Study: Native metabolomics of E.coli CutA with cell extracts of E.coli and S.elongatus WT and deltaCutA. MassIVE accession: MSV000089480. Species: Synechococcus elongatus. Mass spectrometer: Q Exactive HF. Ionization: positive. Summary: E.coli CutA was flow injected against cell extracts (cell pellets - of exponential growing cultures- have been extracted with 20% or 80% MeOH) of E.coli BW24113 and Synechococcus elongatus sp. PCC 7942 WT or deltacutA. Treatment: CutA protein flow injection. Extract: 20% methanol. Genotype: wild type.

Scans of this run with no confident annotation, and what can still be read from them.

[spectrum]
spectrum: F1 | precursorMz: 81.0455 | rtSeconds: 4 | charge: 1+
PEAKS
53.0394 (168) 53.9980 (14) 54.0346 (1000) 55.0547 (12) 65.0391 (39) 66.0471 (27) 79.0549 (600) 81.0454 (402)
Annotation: Ion C4H5N2+, likely [M+H]+ of C4H4N2; structure open. (p = 0.75).
Chance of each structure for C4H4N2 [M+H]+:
Pyrazine, c1cnccn1 (0.15)
Pyrimidine, c1cncnc1 (0.15)
Pyridazine, c1ccnnc1 (0.05)
not listed (0.65)
Peaks:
54.0346 C3H4N+ (HCN lost)
81.0454 C4H5N2+ (precursor)

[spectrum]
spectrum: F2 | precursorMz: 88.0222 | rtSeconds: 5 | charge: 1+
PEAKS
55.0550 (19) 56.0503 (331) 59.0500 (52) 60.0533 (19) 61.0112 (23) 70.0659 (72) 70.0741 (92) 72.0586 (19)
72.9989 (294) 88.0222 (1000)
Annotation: Ion C3H6NS+, likely [M+H]+ of C3H5NS; structure open. (p = 0.78).
Chance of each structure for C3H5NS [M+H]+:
Ethyl isothiocyanate, CCN=C=S (0.13)
not listed (0.87)
Peaks:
56.0503 C3H6N+ (S lost)
61.0112 C2H5S+ (HCN lost)
88.0222 C3H6NS+ (precursor)

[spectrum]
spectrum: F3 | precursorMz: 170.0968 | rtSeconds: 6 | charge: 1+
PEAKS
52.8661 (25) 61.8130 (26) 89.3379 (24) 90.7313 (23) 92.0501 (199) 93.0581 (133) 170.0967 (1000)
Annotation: The ion is C12H12N+. (p = 1.00).
Peaks:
92.0501 C6H6N+ (C6H6 lost)
93.0581 C6H7N+•
170.0967 C12H12N+ (precursor)

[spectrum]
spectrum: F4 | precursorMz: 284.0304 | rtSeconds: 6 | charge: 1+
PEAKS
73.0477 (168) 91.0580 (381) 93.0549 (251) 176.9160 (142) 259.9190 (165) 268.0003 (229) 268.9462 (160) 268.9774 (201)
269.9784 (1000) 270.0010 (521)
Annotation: Reads as inorganic or metal-containing ion. This scan alone may not settle the call. (p = 0.78)

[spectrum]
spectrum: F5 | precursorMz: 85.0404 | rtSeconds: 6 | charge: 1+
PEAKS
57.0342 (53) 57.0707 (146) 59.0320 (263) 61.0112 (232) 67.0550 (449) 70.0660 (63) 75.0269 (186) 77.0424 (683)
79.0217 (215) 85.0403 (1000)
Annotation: Small ions: 57.0342 C3H5O+.

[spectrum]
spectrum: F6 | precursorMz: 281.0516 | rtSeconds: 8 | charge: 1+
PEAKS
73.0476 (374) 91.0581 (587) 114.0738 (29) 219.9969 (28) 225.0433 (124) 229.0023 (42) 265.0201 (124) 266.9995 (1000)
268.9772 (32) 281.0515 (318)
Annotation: Reads as siloxane background ion. (p = 0.95)

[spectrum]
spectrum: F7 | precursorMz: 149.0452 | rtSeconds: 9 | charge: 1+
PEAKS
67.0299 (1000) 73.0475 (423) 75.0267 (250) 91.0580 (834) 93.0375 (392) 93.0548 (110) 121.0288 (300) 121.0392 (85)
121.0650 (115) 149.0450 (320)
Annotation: Small ions: 93.0548 C3H9O3+.

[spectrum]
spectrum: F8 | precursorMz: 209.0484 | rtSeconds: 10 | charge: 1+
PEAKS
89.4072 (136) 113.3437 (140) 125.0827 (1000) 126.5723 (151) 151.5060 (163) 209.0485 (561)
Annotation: Reads as siloxane background ion. This scan alone may not settle the call. (p = 0.93)
